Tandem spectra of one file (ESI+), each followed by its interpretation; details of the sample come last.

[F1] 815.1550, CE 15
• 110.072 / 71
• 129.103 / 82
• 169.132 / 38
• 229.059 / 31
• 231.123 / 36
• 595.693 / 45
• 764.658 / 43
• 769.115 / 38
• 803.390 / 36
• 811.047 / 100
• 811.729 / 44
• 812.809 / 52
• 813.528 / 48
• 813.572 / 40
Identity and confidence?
Losses from the precursor: C2H6O to 769.115. By mass alone: 129.103 C6H13N2O+. Formula: undetermined. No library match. The spectrum may be mixed. tR 811 s.

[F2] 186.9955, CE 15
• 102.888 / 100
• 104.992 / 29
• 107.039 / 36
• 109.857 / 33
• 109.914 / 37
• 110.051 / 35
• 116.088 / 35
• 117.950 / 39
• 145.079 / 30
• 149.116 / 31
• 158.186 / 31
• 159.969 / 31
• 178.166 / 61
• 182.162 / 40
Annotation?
Losses from the precursor: SO3 to 107.039. Formula: undetermined. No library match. tR 694 s.

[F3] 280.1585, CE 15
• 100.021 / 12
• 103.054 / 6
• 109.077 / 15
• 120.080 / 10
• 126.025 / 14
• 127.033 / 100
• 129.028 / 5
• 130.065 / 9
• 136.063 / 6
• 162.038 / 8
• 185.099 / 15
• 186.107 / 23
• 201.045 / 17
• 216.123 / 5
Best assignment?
By mass alone: 130.065 C9H8N+, 120.080 C8H10N+, 109.077 C6H9N2+, 103.054 C8H7+. Ranked ion formulas (unconfirmed): C13H22N5S+, score 0.38. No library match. tR 540 s.

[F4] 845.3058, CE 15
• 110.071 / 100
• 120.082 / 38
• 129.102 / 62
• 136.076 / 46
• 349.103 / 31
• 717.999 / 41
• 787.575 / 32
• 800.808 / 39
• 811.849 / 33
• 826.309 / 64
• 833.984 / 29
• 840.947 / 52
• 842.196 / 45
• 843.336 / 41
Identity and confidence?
By mass alone: 120.082 C8H10N+, 110.071 C5H8N3+. Commonly read as 120.082 (phenylalanine immonium), 110.071 (histidine immonium), though other structures fit. Formula: undetermined. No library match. The spectrum may be mixed. tR 849 s.

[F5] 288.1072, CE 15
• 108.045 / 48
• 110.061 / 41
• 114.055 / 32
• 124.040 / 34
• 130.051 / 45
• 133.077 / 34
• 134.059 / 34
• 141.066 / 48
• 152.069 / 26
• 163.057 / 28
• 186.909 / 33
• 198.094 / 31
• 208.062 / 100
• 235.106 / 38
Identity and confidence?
Ion formula C12H18NO7+; adduct and structure open. This scan alone may not settle the call. tR 727 s.

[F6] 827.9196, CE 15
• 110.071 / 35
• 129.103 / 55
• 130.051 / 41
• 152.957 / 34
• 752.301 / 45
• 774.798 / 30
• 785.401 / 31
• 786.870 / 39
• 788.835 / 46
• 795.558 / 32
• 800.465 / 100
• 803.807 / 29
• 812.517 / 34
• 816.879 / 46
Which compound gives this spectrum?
By mass alone: 130.051 C5H8NO3+, 129.103 C6H13N2O+. Formula: undetermined. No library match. The spectrum may be mixed. tR 813 s.

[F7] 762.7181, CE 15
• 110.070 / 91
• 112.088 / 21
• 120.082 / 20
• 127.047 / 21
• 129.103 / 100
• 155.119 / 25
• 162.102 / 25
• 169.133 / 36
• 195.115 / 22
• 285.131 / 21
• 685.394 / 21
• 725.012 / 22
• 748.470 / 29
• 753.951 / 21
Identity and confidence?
By mass alone: 162.102 C9H12N3+, 155.119 C8H15N2O+, 129.103 C6H13N2O+. Formula: undetermined. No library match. The spectrum may be mixed. tR 823 s.

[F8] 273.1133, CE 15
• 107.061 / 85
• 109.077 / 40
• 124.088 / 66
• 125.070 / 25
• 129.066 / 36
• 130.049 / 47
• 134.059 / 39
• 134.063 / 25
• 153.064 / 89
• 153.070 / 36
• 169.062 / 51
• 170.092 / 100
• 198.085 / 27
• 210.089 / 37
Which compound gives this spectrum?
By mass alone: 170.092 C7H12N3O2+, 129.066 C5H9N2O2+, 109.077 C6H9N2+. Formula: undetermined. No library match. tR 684 s.

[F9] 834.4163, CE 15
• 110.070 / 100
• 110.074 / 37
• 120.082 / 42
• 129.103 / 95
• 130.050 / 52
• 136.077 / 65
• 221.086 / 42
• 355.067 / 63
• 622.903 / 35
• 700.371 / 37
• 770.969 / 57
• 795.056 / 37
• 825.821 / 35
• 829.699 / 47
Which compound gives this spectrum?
By mass alone: 130.050 C5H8NO3+, 129.103 C6H13N2O+. Formula: undetermined. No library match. The spectrum may be mixed. tR 832 s.

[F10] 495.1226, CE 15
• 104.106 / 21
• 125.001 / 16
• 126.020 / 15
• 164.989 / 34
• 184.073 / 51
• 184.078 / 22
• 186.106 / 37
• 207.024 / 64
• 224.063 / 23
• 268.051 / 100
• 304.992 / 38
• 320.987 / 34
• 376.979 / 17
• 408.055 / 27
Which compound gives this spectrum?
By mass alone: 104.106 C5H14NO+. Commonly read as 104.106 (choline), though other structures fit. Formula: undetermined. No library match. tR 558 s.

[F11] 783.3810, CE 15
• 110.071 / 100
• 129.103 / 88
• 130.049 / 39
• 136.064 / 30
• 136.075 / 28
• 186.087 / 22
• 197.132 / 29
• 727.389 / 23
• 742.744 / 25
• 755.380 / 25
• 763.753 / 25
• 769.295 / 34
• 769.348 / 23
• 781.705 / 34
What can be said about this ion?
By mass alone: 129.103 C6H13N2O+, 110.071 C5H8N3+. Commonly read as 110.071 (histidine immonium), though other structures fit. Formula: undetermined. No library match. The spectrum may be mixed. tR 829 s.

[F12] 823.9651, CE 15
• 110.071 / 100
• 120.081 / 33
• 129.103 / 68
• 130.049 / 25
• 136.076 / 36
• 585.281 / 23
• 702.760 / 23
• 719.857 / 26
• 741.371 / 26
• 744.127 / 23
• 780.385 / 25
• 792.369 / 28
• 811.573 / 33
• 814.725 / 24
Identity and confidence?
By mass alone: 136.076 C8H10NO+, 130.049 C5H8NO3+, 129.103 C6H13N2O+, 120.081 C8H10N+. Commonly read as 136.076 (tyrosine immonium), 120.081 (phenylalanine immonium), though other structures fit. Formula: undetermined. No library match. The spectrum may be mixed. tR 816 s.

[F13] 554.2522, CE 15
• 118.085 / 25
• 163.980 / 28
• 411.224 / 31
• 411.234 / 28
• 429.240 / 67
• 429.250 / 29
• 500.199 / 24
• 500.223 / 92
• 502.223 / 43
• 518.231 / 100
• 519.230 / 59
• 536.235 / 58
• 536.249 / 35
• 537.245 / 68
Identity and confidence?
Losses from the precursor: 2 H2O to 518.231, 3 H2O to 500.223. Formula: undetermined. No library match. tR 444 s.

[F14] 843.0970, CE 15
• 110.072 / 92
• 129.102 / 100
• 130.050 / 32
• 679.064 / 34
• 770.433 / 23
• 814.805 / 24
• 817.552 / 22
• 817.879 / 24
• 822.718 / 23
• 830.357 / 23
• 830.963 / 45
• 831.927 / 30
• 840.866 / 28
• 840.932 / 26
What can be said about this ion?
By mass alone: 130.050 C5H8NO3+, 129.102 C6H13N2O+. Formula: undetermined. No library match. The spectrum may be mixed. tR 819 s.

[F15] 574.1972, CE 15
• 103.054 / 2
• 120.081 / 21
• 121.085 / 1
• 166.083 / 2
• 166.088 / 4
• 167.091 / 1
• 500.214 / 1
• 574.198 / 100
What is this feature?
By mass alone: 120.081 C8H10N+, 103.054 C8H7+. Commonly read as 120.081 (phenylalanine immonium), though other structures fit. Formula: undetermined. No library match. tR 405 s.

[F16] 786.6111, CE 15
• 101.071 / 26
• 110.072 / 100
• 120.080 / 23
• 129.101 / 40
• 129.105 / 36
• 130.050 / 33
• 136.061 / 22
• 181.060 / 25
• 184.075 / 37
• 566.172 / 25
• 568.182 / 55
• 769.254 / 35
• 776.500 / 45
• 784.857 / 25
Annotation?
By mass alone: 130.050 C5H8NO3+, 101.071 C4H9N2O+. Formula: undetermined. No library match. The spectrum may be mixed. tR 826 s.

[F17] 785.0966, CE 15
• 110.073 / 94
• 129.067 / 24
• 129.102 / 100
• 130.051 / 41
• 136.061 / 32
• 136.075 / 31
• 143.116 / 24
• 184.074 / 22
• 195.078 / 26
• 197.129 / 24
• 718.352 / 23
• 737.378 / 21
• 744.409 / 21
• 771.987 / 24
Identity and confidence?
Formula: undetermined. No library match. The spectrum may be mixed. tR 821 s.

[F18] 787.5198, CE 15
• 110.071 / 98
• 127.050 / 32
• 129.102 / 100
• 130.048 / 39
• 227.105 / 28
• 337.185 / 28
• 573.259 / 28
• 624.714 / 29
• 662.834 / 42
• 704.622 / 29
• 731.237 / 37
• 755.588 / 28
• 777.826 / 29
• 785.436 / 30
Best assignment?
By mass alone: 127.050 C5H7N2O2+, 110.071 C5H8N3+. Commonly read as 110.071 (histidine immonium), though other structures fit. Formula: undetermined. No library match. The spectrum may be mixed. tR 833 s.

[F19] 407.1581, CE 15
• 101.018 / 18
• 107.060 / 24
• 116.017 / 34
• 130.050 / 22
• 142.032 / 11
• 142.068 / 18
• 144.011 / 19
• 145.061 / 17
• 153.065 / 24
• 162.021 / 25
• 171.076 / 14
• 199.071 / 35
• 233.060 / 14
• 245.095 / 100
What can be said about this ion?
Best ion formula, uncertain: C15H27N4O7S+. Confidence 0.53. tR 563 s.
Assigned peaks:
107.060 = C6H7N2+
116.017 = C4H6NOS+
130.050 = C5H8NO3+
142.032 = C6H8NOS+
142.068 = C7H12NS+
144.011 = C5H6NO2S+
145.061 = C5H9N2O3+
153.065 = C7H9N2O2+
171.076 = C7H11N2O3+
199.071 = C8H11N2O4+
233.060 = C8H13N2O4S+
245.095 = C10H17N2O3S+

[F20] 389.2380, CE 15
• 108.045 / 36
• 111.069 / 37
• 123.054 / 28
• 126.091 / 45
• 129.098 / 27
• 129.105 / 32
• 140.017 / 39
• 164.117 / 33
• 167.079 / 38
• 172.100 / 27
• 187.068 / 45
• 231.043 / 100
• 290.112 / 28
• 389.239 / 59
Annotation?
By mass alone: 108.045 C6H6NO+. Formula: undetermined. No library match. tR 773 s.

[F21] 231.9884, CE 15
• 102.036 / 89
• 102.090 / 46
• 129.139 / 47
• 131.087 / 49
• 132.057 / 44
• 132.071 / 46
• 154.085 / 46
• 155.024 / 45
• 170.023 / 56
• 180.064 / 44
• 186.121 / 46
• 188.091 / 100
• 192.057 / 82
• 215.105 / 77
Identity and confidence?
Formula: undetermined. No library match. tR 632 s.

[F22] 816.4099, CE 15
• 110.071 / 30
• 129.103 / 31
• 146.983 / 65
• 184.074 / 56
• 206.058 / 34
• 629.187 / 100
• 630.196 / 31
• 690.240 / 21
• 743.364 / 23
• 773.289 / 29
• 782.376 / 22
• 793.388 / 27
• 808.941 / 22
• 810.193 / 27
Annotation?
By mass alone: 129.103 C6H13N2O+. Formula: undetermined. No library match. The spectrum may be mixed. tR 787 s.

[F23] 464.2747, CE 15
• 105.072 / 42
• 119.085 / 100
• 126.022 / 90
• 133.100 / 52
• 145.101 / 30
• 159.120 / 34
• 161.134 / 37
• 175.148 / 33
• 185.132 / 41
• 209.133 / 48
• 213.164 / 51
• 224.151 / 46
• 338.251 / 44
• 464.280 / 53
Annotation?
By mass alone: 145.101 C11H13+, 119.085 C9H11+. Formula: undetermined. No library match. tR 496 s.

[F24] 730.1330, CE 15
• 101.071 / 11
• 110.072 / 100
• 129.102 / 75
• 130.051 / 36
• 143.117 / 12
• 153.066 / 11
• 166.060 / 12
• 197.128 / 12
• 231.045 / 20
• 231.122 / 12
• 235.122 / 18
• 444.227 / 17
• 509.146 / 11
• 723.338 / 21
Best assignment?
By mass alone: 130.051 C5H8NO3+, 101.071 C4H9N2O+. Formula: undetermined. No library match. The spectrum may be mixed. tR 838 s.

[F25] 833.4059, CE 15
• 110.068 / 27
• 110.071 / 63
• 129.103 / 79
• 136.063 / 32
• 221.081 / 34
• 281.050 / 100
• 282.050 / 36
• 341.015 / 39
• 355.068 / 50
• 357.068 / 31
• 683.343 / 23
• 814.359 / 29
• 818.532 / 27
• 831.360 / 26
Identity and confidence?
By mass alone: 110.071 C5H8N3+. Commonly read as 110.071 (histidine immonium), though other structures fit. Formula: undetermined. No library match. The spectrum may be mixed. tR 825 s.

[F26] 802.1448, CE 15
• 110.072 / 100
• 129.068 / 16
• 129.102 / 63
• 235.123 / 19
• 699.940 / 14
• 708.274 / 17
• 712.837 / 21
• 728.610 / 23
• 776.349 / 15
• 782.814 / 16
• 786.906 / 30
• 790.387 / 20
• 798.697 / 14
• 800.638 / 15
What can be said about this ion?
Formula: undetermined. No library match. The spectrum may be mixed. tR 838 s.

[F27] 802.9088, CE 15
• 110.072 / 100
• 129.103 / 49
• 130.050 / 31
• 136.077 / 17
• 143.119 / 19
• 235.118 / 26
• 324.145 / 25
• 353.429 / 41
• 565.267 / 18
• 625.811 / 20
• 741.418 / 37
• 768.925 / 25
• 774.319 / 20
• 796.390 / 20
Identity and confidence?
By mass alone: 130.050 C5H8NO3+, 129.103 C6H13N2O+. Formula: undetermined. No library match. The spectrum may be mixed. tR 828 s.

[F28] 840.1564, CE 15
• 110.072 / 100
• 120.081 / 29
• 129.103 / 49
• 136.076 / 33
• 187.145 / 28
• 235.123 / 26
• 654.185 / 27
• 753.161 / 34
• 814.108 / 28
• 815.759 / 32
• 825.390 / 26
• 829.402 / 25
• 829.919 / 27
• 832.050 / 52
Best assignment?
By mass alone: 129.103 C6H13N2O+, 120.081 C8H10N+. Commonly read as 120.081 (phenylalanine immonium), though other structures fit. Formula: undetermined. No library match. The spectrum may be mixed. tR 849 s.

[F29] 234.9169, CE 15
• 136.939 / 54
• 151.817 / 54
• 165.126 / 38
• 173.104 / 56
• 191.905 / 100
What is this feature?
Ion formula C5HO7P2+; adduct and structure open. Possibly formed in the source. Much of the strong signal is not assigned to this ion. tR 594 s.

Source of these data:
Acquired on: Waters SYNAPT G2-S
